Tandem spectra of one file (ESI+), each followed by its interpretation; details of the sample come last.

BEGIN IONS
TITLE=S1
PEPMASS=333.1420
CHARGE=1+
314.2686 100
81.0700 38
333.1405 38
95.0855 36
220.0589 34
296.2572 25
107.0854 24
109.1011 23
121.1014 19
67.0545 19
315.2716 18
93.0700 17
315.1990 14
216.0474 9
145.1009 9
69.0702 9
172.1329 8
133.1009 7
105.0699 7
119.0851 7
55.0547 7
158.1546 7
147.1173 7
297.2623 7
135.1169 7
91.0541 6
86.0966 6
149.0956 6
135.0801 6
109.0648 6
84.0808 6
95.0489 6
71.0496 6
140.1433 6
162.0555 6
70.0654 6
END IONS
Fragments with one fitting formula: 145.1009 C11H13+, 121.1014 C9H13+, 109.1011 C8H13+, 107.0854 C8H11+, 95.0855 C7H11+, 93.0700 C7H9+, 81.0700 C6H9+, 67.0545 C5H7+. It comes off at 213 s.

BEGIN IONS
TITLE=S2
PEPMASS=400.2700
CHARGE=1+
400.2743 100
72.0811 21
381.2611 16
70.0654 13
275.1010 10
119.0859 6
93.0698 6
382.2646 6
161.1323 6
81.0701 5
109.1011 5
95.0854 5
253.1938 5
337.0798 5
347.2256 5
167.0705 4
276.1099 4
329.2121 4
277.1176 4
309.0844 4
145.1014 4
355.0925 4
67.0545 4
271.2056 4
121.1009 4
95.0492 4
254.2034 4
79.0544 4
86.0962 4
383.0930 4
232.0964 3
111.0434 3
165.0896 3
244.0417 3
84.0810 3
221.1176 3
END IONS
Fragments with one fitting formula: 161.1323 C12H17+, 119.0859 C9H11+, 109.1011 C8H13+, 95.0854 C7H11+, 93.0698 C7H9+, 81.0701 C6H9+, 72.0811 C4H10N+, 70.0654 C4H8N+. Often a marker: 70.0654 (proline immonium); isomers are possible. It comes off at 214 s.

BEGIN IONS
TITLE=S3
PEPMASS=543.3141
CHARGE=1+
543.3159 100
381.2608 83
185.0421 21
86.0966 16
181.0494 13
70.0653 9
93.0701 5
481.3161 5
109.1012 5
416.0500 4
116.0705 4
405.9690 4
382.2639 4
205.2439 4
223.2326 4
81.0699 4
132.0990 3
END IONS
Losses from the precursor: C6H10O5 to 381.2608. Fragments with one fitting formula: 116.0705 C5H10NO2+, 109.1012 C8H13+, 93.0701 C7H9+, 86.0966 C5H12N+, 70.0653 C4H8N+. Often a marker: 86.0966 (leucine or isoleucine immonium); isomers are possible. It comes off at 214 s.

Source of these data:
Organism or sample type: Homo sapiens
Instrument: Q Exactive
Preparation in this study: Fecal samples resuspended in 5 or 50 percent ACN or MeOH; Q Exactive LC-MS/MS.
Sample: extract: 5% acetonitrile; material: feces
Study: Fecal characterization test dataset
